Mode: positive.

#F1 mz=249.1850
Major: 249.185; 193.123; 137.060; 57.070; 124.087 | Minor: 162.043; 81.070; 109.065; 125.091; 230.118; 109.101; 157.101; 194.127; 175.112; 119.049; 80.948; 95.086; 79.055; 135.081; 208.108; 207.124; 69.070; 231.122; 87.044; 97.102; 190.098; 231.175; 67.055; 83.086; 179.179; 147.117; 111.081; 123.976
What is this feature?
Tentatively 3',5'-Bis(tert-butyl)-4'-hydroxyacetophenone, CC(=O)c1cc(C(C)(C)C)c(O)c(C(C)(C)C)c1 (C16H24O2, [M+H]+). Estimated probability 0.69. RT 308 s.
Possible structures for C16H24O2 [M+H]+ (probability): 0.69 3',5'-Bis(tert-butyl)-4'-hydroxyacetophenone, CC(=O)c1cc(C(C)(C)C)c(O)c(C(C)(C)C)c1; 0.06 methyl 3,5-ditert-butylbenzoate, COC(=O)c1cc(C(C)(C)C)cc(C(C)(C)C)c1; 0.04 3,5-ditert-butyl-2-methoxybenzaldehyde, COc1c(C=O)cc(C(C)(C)C)cc1C(C)(C)C; 0.21 other
Assigned peaks: 249.185: C16H25O2+ precursor; 193.123: C12H17O2+ loss of C4H8; 175.112: C12H15O+ loss of C4H10O; 137.060: C8H9O2+; 109.101: C8H13+; 109.065: C7H9O+; 81.070: C6H9+; 57.070: C4H9+

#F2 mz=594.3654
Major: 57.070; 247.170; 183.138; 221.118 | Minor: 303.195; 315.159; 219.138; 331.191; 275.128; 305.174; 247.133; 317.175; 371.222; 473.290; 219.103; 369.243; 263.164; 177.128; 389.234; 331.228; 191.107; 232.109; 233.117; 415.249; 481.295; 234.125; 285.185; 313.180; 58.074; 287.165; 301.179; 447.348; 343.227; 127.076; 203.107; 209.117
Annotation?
Ion C32H52NO9+, likely [M+NH4]+ of C32H48O9; structure open. Estimated probability 0.83. RT 318 s.
Assigned peaks: 473.290: C28H41O6+; 371.222: C23H31O4+; 331.191: C20H27O4+; 317.175: C19H25O4+; 315.159: C19H23O4+; 305.174: C18H25O4+; 303.195: C19H27O3+; 275.128: C16H19O4+; 247.170: C16H23O2+; 247.133: C15H19O3+; 221.118: C13H17O3+; 219.138: C14H19O2+; 219.103: C13H15O3+; 183.138: C11H19O2+; 57.070: C4H9+

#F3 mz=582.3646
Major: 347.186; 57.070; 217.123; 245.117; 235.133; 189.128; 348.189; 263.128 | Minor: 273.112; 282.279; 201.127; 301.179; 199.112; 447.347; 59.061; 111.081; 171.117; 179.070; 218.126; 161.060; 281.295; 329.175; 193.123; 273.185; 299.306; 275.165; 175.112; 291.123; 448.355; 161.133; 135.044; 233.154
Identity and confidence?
Ion C31H52NO9+, likely [M+NH4]+ of C31H48O9; structure open. This ion alone may not settle the call. Estimated probability 0.90. RT 326 s.
Assigned peaks: 347.186: C20H27O5+; 301.179: C19H25O3+; 282.279: C18H36NO+; 273.112: C16H17O4+; 263.128: C15H19O4+; 245.117: C15H17O3+; 235.133: C14H19O3+; 217.123: C14H17O2+; 201.127: C14H17O+; 199.112: C14H15O+; 189.128: C13H17O+; 57.070: C4H9+

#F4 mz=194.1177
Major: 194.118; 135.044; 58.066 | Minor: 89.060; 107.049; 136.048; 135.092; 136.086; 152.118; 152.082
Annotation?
Ion C11H16NO2+, likely [M]+ of C11H16NO2; structure open. Estimated probability 0.88. RT 332 s.
Possible structures for C11H16NO2 [M]+ (probability): 0.57 (4-carboxyphenyl)methyl-trimethylazanium, C[N+](C)(C)Cc1ccc(C(=O)O)cc1; 0.06 (3-carboxyphenyl)methyl-trimethylazanium, C[N+](C)(C)Cc1cccc(C(=O)O)c1; 0.37 other
Assigned peaks: 194.118: C11H16NO2+ precursor; 135.044: C8H7O2+ loss of C3H9N; 107.049: C7H7O+ loss of C4H9NO; 58.066: C3H8N+

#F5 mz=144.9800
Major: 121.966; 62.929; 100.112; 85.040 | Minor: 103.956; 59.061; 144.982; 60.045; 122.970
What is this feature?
Likely inorganic or metal-containing ion. This scan alone may not settle the call. Estimated probability 0.68. RT 328 s.

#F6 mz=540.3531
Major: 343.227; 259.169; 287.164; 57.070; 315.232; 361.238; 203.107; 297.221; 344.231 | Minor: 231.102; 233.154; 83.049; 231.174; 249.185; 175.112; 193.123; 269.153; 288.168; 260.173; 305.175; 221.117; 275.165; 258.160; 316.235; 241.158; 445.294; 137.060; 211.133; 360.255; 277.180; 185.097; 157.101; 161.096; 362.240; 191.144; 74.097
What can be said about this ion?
Best ion formula, uncertain: C29H50NO8+. Estimated probability 0.56. RT 334 s.
Assigned peaks: 445.294: C27H41O5+ loss of C2H9NO3; 361.238: C22H33O4+; 315.232: C21H31O2+; 305.175: C18H25O4+; 287.164: C18H23O3+; 275.165: C17H23O3+; 269.153: C18H21O2+; 259.169: C17H23O2+; 249.185: C16H25O2+; 241.158: C17H21O+; 233.154: C15H21O2+; 231.174: C16H23O+; 231.102: C14H15O3+; 221.117: C13H17O3+; 211.133: C12H19O3+; 203.107: C13H15O2+; 193.123: C12H17O2+; 175.112: C12H15O+; 137.060: C8H9O2+; 83.049: C5H7O+; 57.070: C4H9+

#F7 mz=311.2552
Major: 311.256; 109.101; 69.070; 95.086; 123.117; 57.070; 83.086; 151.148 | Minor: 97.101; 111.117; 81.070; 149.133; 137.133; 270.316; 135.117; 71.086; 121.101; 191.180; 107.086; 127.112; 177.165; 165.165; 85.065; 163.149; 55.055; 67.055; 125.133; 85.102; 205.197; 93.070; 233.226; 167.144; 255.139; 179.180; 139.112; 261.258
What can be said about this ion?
By mass alone: 111.117 C8H15+, 109.101 C8H13+, 107.086 C8H11+, 97.101 C7H13+, 95.086 C7H11+, 93.070 C7H9+, 85.102 C6H13+, 83.086 C6H11+, 81.070 C6H9+, 71.086 C5H11+, 69.070 C5H9+, 67.055 C5H7+, 57.070 C4H9+, 55.055 C4H7+. Formula: undetermined. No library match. RT 311 s.

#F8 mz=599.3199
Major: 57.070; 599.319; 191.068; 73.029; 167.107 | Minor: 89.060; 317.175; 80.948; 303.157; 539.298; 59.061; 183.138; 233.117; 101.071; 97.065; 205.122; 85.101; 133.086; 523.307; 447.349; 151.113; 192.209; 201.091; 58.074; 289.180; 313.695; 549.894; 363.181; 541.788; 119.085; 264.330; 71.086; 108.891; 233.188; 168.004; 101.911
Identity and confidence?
Ion C32H48NaO9+, likely [M+Na]+ of C32H48O9; structure open. This scan alone may not settle the call. Estimated probability 0.86. RT 320 s.
Assigned peaks: 599.319: C32H48NaO9+ precursor; 539.298: C30H44NaO7+ loss of C2H4O2; 447.349: C28H47O4+; 317.175: C19H25O4+; 303.157: C16H24NaO4+; 233.117: C14H17O3+; 205.122: C13H17O2+; 191.068: C9H12NaO3+; 183.138: C11H19O2+; 167.107: C10H15O2+; 97.065: C6H9O+; 85.101: C6H13+; 73.029: C3H5O2+; 57.070: C4H9+

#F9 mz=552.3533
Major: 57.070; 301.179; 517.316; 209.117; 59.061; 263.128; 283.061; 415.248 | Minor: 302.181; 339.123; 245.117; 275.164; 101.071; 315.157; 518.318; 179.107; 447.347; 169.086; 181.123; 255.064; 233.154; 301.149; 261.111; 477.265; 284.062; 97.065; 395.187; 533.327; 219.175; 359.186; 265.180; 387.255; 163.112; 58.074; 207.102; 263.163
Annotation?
Best ion formula, uncertain: C30H50NO8+. This ion alone may not settle the call. Estimated probability 0.66. RT 314 s.
Assigned peaks: 517.316: C30H45O7+ loss of H2O + NH3; 447.347: C28H47O4+; 301.179: C19H25O3+; 283.061: C16H11O5+; 275.164: C17H23O3+; 263.128: C15H19O4+; 255.064: C15H11O4+; 245.117: C15H17O3+; 233.154: C15H21O2+; 209.117: C12H17O3+; 181.123: C11H17O2+; 179.107: C11H15O2+; 169.086: C9H13O3+; 57.070: C4H9+

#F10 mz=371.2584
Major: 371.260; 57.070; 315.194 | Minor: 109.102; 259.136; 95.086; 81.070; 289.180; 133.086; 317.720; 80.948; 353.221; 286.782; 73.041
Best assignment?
Best ion formula, uncertain: C24H35O3+. Estimated probability 0.74. RT 330 s.
Assigned peaks: 371.260: C24H35O3+ precursor; 315.194: C20H27O3+ loss of C4H8; 289.180: C18H25O3+ loss of C6H10; 109.102: C8H13+; 95.086: C7H11+; 81.070: C6H9+; 57.070: C4H9+

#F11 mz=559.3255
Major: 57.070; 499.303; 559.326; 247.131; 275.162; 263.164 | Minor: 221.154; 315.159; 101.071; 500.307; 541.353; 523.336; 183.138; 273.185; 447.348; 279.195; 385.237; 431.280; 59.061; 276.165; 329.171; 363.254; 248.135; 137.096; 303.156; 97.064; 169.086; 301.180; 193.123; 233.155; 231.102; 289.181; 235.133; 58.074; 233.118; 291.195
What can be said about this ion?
Best ion formula, uncertain: C32H47O8+. Estimated probability 0.57. RT 309 s.
Assigned peaks: 559.326: C32H47O8+ precursor; 499.303: C30H43O6+ loss of C2H4O2; 315.159: C19H23O4+; 273.185: C18H25O2+; 263.164: C16H23O3+; 221.154: C14H21O2+; 183.138: C11H19O2+; 57.070: C4H9+

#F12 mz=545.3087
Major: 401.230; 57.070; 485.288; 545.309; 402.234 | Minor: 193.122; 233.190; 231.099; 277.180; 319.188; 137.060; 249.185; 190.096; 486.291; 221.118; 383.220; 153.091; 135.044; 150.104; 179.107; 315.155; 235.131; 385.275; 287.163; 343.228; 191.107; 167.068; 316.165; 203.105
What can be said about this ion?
Ion C29H46NaO8+, likely [M+Na]+ of C29H46O8; structure open. Estimated probability 0.87. RT 338 s.
Assigned peaks: 545.309: C29H46NaO8+ precursor; 485.288: C27H42NaO6+ loss of C2H4O2; 319.188: C17H28NaO4+; 249.185: C16H25O2+; 233.190: C16H25O+; 231.099: C12H16NaO3+; 193.122: C12H17O2+; 137.060: C8H9O2+; 57.070: C4H9+

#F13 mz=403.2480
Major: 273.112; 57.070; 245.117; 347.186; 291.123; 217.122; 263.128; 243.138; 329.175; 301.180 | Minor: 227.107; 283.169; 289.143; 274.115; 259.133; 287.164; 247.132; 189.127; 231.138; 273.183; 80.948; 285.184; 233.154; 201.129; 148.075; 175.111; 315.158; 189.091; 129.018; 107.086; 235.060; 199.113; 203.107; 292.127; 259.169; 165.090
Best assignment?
Ion C24H35O5+, likely [M+H]+ of C24H34O5; structure open. Estimated probability 0.86. RT 339 s.
Assigned peaks: 347.186: C20H27O5+ loss of C4H8; 329.175: C20H25O4+ loss of C4H10O; 301.180: C19H25O3+; 291.123: C16H19O5+; 289.143: C17H21O4+; 287.164: C18H23O3+; 283.169: C19H23O2+; 273.112: C16H17O4+; 263.128: C15H19O4+; 259.133: C16H19O3+; 245.117: C15H17O3+; 243.138: C16H19O2+; 227.107: C15H15O2+; 217.122: C14H17O2+; 57.070: C4H9+

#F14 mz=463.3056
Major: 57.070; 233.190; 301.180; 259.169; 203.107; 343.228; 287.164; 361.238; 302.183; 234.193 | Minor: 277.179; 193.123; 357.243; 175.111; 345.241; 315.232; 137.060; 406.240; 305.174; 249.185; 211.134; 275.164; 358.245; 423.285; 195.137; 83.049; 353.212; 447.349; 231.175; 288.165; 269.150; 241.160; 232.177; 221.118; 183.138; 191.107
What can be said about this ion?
Candidate ion formulas, none certain: C27H43O6+ (score 0.58, explains 88%). If C27H43O6+: fragment formulas: 361.238 C22H33O4+, 357.243 C23H33O3+, 343.228 C22H31O3+, 301.180 C19H25O3+, 287.164 C18H23O3+, 277.179 C17H25O3+, 259.169 C17H23O2+, 233.190 C16H25O+, 203.107 C13H15O2+, 193.123 C12H17O2+, 175.111 C12H15O+, 57.070 C4H9+. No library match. RT 335 s.

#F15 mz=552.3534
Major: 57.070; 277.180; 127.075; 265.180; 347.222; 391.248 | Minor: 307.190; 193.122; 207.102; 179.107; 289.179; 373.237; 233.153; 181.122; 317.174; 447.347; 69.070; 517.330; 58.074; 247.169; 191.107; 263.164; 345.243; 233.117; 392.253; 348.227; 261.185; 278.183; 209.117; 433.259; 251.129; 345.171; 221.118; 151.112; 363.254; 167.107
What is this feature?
By mass alone: 57.070 C4H9+. Candidate ion formulas, none certain: C30H50NO8+ (score 0.46, explains 94%). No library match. RT 330 s.

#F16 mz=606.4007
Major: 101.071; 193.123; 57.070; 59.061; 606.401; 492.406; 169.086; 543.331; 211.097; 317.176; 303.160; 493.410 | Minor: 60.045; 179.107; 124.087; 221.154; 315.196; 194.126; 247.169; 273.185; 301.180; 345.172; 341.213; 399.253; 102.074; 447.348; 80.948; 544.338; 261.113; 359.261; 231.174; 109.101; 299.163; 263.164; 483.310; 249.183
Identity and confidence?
Best ion formula, uncertain: C34H56NO8+. Estimated probability 0.64. RT 322 s.
Assigned peaks: 606.401: C34H56NO8+ precursor; 543.331: C32H47O7+ loss of C2H9NO; 492.406: C30H54NO4+; 399.253: C25H35O4+; 345.172: C20H25O5+; 341.213: C22H29O3+; 317.176: C19H25O4+; 315.196: C20H27O3+; 303.160: C18H23O4+; 301.180: C19H25O3+; 273.185: C18H25O2+; 247.169: C16H23O2+; 221.154: C14H21O2+; 211.097: C11H15O4+; 193.123: C12H17O2+; 179.107: C11H15O2+; 169.086: C9H13O3+; 60.045: C2H6NO+; 57.070: C4H9+

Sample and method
Source given for the study: environmental samples
MS platform: Q Exactive
Preparation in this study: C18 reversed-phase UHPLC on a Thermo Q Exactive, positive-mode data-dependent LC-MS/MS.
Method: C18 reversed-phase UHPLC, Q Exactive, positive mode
Title: EMP 500 Metabolomics
